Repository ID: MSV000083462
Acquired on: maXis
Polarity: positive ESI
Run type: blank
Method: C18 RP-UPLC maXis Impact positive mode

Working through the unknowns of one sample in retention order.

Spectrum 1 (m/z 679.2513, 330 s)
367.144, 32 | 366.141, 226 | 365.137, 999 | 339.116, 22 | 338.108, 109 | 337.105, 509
Tentative formulas, best first: C38H40NaO10+ (100% of fragment height).

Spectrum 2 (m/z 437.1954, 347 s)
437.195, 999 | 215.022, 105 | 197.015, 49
Best ion formula, uncertain: C24H30NaO6+. A better scan would help confirm this.

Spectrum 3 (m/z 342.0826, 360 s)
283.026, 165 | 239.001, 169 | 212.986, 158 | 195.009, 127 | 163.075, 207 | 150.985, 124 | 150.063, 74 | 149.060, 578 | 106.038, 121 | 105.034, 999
Probably not a sample metabolite as such: calcium adduct ion, CaC17H19N2OCl+.

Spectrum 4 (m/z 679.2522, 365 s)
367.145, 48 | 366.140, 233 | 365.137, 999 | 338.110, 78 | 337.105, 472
Tentative formulas, best first: C40H39O10+ (97% of fragment height).

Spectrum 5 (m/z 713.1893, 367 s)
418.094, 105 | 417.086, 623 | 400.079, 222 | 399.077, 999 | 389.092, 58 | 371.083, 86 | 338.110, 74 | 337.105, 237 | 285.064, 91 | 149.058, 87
Tentative formulas, best first: C31H37O19+ (94% of fragment height).

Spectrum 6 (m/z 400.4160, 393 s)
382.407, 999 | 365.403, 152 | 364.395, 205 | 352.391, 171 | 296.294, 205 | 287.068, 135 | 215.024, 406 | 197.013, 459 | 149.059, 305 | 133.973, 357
Best ion formula, uncertain: C25H54NO2+.

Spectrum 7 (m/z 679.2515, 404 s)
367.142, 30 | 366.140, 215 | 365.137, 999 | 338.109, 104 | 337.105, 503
Tentative formulas, best first: C40H39O10+ (96% of fragment height).

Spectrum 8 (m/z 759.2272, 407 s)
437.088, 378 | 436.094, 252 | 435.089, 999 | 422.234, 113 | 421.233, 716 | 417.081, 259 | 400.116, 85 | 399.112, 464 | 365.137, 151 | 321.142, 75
Tentative formulas, best first: C32H43N2O17S+ (100% of fragment height).

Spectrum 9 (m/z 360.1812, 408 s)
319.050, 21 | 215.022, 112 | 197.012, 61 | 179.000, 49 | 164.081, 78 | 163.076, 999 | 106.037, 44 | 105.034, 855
Tentatively Di(propylene glycol) dibenzoate, CC(COCC(C)OC(=O)c1ccccc1)OC(=O)c1ccccc1 (C20H22O5, [M+NH4]+). Likely class: Benzene and substituted derivatives.
Candidates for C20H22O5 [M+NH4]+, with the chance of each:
Di(propylene glycol) dibenzoate, CC(COCC(C)OC(=O)c1ccccc1)OC(=O)c1ccccc1 (62%)
2-(2-benzoyloxypropoxy)propyl benzoate, CC(COC(=O)c1ccccc1)OCC(C)OC(=O)c1ccccc1 (14%)
2-(1-benzoyloxypropan-2-yloxy)propyl benzoate, CC(COC(=O)c1ccccc1)OC(C)COC(=O)c1ccccc1 (6%)
3-(3-benzoyloxypropoxy)propyl benzoate, O=C(OCCCOCCCOC(=O)c1ccccc1)c1ccccc1 (4%)
not listed (14%)

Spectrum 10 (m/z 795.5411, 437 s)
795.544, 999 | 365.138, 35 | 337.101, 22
Best ion formula, uncertain: C39H80NaO14+. This ion alone may not settle the call.

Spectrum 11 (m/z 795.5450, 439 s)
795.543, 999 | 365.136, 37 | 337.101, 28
C39H80NaO14+; most likely C39H80O14 as [M+Na]+. No structure assigned. This ion alone may not settle the call.

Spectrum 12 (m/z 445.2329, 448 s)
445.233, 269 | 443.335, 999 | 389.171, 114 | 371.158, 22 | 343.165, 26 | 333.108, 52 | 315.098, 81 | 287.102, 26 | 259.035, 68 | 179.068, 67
Fragments: 389.171 C16H31NaO7P+, 315.098 C12H21NaO6P+, 259.035 C8H13NaO6P+. Best ion formula, uncertain: C20H39NaO7P+. Some main peaks are unassigned, so the spectrum may be mixed.

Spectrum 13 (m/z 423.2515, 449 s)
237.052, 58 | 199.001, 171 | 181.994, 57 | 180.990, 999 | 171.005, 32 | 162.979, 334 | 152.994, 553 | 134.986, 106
Tentatively dibutyl 2-dibutoxyphosphorylbutanedioate, CCCCOC(=O)CC(C(=O)OCCCC)P(=O)(OCCCC)OCCCC (C20H39O7P, [M+H]+). A better scan would help confirm this.
Candidates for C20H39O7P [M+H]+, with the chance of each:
dibutyl 2-dibutoxyphosphorylbutanedioate, CCCCOC(=O)CC(C(=O)OCCCC)P(=O)(OCCCC)OCCCC (57%)
not listed (43%)

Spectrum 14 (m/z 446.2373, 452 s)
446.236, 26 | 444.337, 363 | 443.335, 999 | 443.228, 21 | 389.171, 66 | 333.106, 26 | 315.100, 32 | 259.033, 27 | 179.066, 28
Best ion formula, uncertain: C20H39NaO7P+. The selected precursor is its M+1 isotope peak.

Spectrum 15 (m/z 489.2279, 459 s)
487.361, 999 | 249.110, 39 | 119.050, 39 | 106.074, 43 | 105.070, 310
Best ion formula, uncertain: C30H33O6+. This ion alone may not settle the call. Some main peaks are unassigned, so the spectrum may be mixed.

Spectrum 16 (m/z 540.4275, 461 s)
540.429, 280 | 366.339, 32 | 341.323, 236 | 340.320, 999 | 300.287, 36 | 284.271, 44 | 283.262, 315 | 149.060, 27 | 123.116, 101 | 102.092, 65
C31H58NO6+; most likely C31H57NO6 as [M+H]+. No structure assigned. Likely class: Fatty Acyls.
Candidates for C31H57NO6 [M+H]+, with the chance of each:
CCCCCCCCCCCCCCCC(=O)OCCN1C(C)(C)CC(OC(=O)CCC(=O)O)CC1(C)C (in silico) (23%)
not listed (77%)

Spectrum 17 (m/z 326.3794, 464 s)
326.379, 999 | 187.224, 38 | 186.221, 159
Didecyl-dimethylammonium, CCCCCCCCCC[N+](C)(C)CCCCCCCCCC or a close isomer (C22H48N, [M]+).
Candidates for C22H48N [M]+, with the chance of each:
Didecyl-dimethylammonium, CCCCCCCCCC[N+](C)(C)CCCCCCCCCC (96%)
not listed (4%)

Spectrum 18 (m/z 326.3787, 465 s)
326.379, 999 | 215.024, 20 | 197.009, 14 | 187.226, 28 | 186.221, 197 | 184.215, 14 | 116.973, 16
[M]+ of C22H48N; probably Didecyl-dimethylammonium, CCCCCCCCCC[N+](C)(C)CCCCCCCCCC or a near isomer. A better scan would help confirm this.
Candidates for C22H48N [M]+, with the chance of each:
Didecyl-dimethylammonium, CCCCCCCCCC[N+](C)(C)CCCCCCCCCC (43%)
not listed (57%)

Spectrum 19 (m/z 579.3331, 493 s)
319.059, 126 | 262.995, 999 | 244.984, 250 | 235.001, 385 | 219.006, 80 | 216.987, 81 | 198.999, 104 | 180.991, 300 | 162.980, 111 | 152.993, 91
C28H52O10P+; most likely C28H51O10P as [M+H]+. No structure assigned. A better scan would help confirm this.
Candidates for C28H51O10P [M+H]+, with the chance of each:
CCCCOC(=O)CC(C(=O)OCCCC)P(=O)(OCCCC)C(CC(=O)OCCCC)C(=O)OCCCC (in silico) (13%)
not listed (87%)

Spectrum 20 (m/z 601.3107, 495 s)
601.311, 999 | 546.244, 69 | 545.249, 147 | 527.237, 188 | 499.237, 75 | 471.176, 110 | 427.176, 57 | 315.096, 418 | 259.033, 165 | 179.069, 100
C28H51NaO10P+; most likely C28H51O10P as [M+Na]+. No structure assigned.

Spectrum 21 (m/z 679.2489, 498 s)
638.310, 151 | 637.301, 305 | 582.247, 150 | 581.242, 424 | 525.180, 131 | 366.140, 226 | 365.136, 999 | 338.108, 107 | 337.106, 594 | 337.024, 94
Tentative formulas, best first: C29H43O18+ (76% of fragment height).

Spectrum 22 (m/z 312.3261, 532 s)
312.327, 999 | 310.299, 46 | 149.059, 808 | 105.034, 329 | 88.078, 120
The ion is C20H42NO+. A better scan would help confirm this.

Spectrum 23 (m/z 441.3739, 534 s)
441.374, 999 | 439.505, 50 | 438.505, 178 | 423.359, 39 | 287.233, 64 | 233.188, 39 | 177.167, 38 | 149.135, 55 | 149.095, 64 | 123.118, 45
Best ion formula, uncertain: C30H49O2+. A better scan would help confirm this.

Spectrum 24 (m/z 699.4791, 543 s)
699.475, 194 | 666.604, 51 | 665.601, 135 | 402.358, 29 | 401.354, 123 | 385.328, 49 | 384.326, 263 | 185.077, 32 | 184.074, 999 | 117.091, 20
A weak lead: PC 30:4, C38H68NO8P, [M+H]+. The selected precursor is its M+1 isotope peak.

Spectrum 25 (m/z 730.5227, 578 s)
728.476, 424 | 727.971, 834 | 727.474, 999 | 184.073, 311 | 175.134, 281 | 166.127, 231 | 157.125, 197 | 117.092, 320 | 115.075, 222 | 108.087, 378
No annotation.

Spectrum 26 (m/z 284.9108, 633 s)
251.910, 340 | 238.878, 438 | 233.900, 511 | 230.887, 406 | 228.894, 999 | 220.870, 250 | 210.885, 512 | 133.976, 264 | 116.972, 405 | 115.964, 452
Likely inorganic or metal-containing ion.

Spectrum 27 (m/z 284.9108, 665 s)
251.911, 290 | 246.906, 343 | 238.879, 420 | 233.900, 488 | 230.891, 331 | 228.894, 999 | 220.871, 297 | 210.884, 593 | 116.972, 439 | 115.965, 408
Likely inorganic or metal-containing ion.

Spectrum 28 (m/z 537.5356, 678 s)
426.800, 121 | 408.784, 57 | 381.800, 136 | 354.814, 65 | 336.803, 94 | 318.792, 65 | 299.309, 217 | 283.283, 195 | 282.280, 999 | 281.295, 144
Tentatively N-[2-(hexadecanoylamino)ethyl]hexadecanamide, CCCCCCCCCCCCCCCC(=O)NCCNC(=O)CCCCCCCCCCCCCCC or a related isomer (C34H68N2O2, [M+H]+). A better scan would help confirm this.
Candidates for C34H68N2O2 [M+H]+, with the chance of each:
N-[2-(hexadecanoylamino)ethyl]hexadecanamide, CCCCCCCCCCCCCCCC(=O)NCCNC(=O)CCCCCCCCCCCCCCC (53%)
not listed (47%)

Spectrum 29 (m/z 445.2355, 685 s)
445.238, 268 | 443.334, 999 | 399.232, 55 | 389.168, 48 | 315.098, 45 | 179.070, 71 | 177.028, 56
Best ion formula, uncertain: C20H39NaO7P+. A better scan would help confirm this. Some main peaks are unassigned, so the spectrum may be mixed.

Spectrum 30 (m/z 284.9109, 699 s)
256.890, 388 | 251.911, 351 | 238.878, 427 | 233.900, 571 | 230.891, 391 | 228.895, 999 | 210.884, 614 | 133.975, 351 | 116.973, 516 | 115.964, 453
Likely inorganic or metal-containing ion.

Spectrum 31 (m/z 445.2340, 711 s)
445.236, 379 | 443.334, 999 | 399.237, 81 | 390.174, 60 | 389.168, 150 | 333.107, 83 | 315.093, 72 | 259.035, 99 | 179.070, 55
Assigned ions: 389.168 C16H31NaO7P+, 333.107 C12H23NaO7P+, 259.035 C8H13NaO6P+. Best ion formula, uncertain: C20H39NaO7P+. Some main peaks are unassigned, so the spectrum may be mixed.

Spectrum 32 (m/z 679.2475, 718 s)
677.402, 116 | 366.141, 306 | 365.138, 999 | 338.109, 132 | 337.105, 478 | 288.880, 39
Tentative formulas, best first: C29H43O18+ (83% of fragment height); C33H40N2NaO12+ (83% of fragment height).

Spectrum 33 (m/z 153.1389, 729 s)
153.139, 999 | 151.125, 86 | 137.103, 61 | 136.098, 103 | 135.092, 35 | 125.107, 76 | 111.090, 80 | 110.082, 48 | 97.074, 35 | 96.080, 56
The ion is C9H17N2+.

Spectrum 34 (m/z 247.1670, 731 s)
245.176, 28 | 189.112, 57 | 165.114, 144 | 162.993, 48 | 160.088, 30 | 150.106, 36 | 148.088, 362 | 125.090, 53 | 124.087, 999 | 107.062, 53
Best ion formula, uncertain: C12H19N6+.
